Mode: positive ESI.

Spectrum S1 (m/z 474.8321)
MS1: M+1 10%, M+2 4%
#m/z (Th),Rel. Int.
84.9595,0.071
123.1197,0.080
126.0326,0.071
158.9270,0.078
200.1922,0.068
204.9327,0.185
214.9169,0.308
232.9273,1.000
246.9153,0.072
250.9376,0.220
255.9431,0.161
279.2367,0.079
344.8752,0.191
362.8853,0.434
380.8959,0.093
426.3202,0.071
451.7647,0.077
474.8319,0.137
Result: Reads as inorganic or metal-containing ion. It comes off at 833 s. Energy setting: 35.

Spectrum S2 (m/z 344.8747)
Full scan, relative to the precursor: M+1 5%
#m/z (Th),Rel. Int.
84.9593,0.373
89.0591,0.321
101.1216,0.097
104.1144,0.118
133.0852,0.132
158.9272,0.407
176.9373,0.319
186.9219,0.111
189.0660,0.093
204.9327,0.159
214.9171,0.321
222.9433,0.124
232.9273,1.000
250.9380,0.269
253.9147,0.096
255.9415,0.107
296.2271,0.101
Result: Reads as inorganic or metal-containing ion. It comes off at 832 s. Energy setting: 35.

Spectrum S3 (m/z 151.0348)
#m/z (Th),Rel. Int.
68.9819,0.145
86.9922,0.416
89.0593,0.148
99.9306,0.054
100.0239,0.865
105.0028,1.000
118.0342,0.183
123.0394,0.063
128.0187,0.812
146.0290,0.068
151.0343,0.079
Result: Reads as magnesium adduct ion (MgC5H7N2O2+). The spectrum may be mixed. It comes off at 833 s. Energy setting: 35.

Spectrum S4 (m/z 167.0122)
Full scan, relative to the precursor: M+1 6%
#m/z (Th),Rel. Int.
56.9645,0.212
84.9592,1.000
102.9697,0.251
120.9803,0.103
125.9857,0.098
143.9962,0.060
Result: Reads as inorganic or metal-containing ion. It comes off at 832 s. Energy setting: 35.

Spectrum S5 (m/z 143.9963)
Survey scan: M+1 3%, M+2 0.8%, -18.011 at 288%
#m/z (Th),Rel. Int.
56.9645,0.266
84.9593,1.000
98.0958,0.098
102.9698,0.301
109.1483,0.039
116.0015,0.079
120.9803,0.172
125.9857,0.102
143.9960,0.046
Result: Reads as inorganic or metal-containing ion. It comes off at 833 s. Energy setting: 35.

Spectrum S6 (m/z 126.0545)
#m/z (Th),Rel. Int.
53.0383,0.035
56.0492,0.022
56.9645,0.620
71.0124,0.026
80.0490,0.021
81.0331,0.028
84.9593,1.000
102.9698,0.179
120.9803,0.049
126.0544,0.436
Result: The ion is C6H8NO2+. This scan alone may not settle the call. Much of the strong signal is not assigned to this ion. The spectrum may be mixed. It comes off at 833 s. Energy setting: 35.

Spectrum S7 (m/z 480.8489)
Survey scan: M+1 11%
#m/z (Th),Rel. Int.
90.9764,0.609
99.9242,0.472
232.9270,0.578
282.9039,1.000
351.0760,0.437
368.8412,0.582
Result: Reads as inorganic or metal-containing ion. It comes off at 832 s. Energy setting: 35.

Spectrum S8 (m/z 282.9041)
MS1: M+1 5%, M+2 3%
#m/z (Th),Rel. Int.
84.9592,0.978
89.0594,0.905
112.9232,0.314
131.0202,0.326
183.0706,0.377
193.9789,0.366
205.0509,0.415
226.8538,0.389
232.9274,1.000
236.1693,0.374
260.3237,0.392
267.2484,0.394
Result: Reads as inorganic or metal-containing ion. This scan alone may not settle the call. It comes off at 834 s. Energy setting: 35.

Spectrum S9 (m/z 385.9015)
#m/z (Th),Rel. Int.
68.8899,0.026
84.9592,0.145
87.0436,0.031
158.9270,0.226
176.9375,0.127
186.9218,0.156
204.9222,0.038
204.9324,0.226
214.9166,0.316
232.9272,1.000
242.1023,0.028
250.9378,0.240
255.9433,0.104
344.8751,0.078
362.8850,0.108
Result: Reads as inorganic or metal-containing ion. It comes off at 833 s. Energy setting: 35.

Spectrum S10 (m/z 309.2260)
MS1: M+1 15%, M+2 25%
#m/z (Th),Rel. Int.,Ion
59.0488,1.000,C3H7O+
88.0745,0.144,
189.1123,0.157,
278.8243,0.156,
304.2444,0.165,
Result: [M+H]+ of C15H32O6; best candidate, uncertain: PPG (5), CC(O)COC(C)COC(C)COC(C)COC(C)CO. It comes off at 832 s. Energy setting: 35.
Ranked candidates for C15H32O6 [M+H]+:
  51% PPG (5), CC(O)COC(C)COC(C)COC(C)COC(C)CO
  49% not listed

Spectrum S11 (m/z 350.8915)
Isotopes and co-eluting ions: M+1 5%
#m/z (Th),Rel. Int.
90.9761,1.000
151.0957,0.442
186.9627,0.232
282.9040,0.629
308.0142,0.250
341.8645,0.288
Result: Reads as inorganic or metal-containing ion. This scan alone may not settle the call. It comes off at 832 s. Energy setting: 35.

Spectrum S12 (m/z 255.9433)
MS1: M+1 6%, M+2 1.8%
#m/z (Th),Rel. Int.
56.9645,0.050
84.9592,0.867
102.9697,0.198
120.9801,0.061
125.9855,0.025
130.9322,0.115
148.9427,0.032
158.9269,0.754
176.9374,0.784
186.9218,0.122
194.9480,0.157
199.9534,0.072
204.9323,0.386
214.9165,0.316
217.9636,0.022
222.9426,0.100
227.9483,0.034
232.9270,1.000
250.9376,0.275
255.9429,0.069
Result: Reads as inorganic or metal-containing ion. It comes off at 832 s. Energy setting: 35.

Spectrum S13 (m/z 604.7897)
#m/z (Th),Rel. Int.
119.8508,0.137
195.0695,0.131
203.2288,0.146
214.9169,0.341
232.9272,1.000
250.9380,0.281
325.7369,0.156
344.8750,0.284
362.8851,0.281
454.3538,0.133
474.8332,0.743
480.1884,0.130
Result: Reads as inorganic or metal-containing ion. It comes off at 832 s. Energy setting: 35.

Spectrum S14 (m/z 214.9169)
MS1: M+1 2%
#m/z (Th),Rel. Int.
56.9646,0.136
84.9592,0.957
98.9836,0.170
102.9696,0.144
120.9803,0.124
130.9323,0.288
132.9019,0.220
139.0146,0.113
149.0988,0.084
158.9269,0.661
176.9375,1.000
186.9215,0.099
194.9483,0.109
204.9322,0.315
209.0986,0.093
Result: Reads as inorganic or metal-containing ion. It comes off at 834 s. Energy setting: 35.

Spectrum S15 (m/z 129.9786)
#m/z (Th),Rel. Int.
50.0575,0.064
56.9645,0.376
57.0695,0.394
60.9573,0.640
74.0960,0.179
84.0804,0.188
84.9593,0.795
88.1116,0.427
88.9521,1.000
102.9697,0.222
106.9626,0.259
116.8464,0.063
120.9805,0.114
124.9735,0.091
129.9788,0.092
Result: Reads as inorganic or metal-containing ion. The spectrum may be mixed. It comes off at 834 s. Energy setting: 35.

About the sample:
MS platform: Obitrap ID-X Tribrid
Study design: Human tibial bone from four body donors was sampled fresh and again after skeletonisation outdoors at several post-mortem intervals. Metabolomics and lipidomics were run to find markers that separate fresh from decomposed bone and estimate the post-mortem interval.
Sample metadata: run type: pooled QC; method: HILIC, positive ESI, metabolomics; material: Bone
Project: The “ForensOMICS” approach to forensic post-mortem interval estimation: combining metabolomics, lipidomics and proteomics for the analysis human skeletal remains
